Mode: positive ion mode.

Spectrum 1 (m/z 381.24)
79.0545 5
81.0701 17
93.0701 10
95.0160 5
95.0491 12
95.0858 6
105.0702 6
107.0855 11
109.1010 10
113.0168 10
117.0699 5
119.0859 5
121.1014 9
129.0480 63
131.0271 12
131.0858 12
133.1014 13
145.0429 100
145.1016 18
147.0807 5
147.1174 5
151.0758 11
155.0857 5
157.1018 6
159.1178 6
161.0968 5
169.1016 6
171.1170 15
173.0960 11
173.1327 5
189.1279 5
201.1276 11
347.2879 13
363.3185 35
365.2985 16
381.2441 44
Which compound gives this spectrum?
Fragments with one fitting formula: 171.1170 C13H15+, 131.0858 C10H11+, 107.0855 C8H11+, 95.0491 C6H7O+, 81.0701 C6H9+. Elutes at 10.5 min.

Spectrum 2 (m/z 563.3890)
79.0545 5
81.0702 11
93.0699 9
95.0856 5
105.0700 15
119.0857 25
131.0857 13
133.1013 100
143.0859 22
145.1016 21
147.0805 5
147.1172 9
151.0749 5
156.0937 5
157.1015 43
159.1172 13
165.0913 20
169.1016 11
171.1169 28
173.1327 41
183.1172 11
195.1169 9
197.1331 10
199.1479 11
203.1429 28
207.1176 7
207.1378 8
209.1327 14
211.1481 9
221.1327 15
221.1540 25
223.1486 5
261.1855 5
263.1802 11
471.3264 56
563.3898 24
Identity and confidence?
Fragments with one fitting formula: 173.1327 C13H17+, 171.1169 C13H15+, 143.0859 C11H11+, 119.0857 C9H11+, 105.0700 C8H9+. Elutes at 10.8 min.

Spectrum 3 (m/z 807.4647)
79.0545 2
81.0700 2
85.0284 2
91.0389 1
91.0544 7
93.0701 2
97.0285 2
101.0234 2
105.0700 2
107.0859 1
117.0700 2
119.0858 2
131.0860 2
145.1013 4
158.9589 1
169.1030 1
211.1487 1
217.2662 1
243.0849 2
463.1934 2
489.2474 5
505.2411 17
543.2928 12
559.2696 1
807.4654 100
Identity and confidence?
Fragments with one fitting formula: 131.0860 C10H11+, 117.0700 C9H9+, 93.0701 C7H9+, 91.0544 C7H7+, 81.0700 C6H9+. Often a marker: 91.0544 (benzyl or tropylium); isomers are possible. Elutes at 11.0 min.

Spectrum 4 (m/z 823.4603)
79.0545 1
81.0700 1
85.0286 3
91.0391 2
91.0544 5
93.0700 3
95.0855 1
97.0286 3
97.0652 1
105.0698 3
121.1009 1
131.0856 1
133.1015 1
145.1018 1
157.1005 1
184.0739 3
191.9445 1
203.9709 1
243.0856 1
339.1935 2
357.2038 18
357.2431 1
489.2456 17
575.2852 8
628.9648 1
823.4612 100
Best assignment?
Fragments with one fitting formula: 105.0698 C8H9+, 97.0286 C5H5O2+, 93.0700 C7H9+, 91.0544 C7H7+, 85.0286 C4H5O2+. Often a marker: 91.0544 (benzyl or tropylium); isomers are possible. Elutes at 10.6 min.

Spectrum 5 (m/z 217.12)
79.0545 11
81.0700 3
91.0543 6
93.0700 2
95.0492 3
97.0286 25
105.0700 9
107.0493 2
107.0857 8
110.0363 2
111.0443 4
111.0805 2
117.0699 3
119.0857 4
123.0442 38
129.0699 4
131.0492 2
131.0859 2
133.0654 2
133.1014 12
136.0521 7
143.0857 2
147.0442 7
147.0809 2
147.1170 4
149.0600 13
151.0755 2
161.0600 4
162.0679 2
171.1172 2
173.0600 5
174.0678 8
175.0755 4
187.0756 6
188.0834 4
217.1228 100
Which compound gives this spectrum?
Fragments with one fitting formula: 123.0442 C7H7O2+, 107.0857 C8H11+, 105.0700 C8H9+, 97.0286 C5H5O2+, 79.0545 C6H7+. Elutes at 9.5 min.

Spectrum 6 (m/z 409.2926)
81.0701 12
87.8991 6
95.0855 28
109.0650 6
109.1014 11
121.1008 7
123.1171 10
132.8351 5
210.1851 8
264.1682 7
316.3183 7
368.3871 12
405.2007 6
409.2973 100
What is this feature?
Fragments with one fitting formula: 123.1171 C9H15+, 121.1008 C9H13+, 109.1014 C8H13+, 95.0855 C7H11+, 81.0701 C6H9+. Elutes at 10.9 min.

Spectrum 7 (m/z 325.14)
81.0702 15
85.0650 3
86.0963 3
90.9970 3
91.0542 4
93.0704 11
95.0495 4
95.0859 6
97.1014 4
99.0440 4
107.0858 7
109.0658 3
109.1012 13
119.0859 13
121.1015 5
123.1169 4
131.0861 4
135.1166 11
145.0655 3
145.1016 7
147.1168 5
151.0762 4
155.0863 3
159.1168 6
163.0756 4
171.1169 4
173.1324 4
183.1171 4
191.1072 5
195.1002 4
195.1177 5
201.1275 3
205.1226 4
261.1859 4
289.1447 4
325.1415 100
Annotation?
Fragments with one fitting formula: 135.1166 C10H15+, 119.0859 C9H11+, 109.1012 C8H13+, 93.0704 C7H9+, 81.0702 C6H9+. Elutes at 8.8 min.

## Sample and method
Source given for the study: environmental samples
MS platform: Q Exactive
Material: seawater dissolved organic matter
Extract: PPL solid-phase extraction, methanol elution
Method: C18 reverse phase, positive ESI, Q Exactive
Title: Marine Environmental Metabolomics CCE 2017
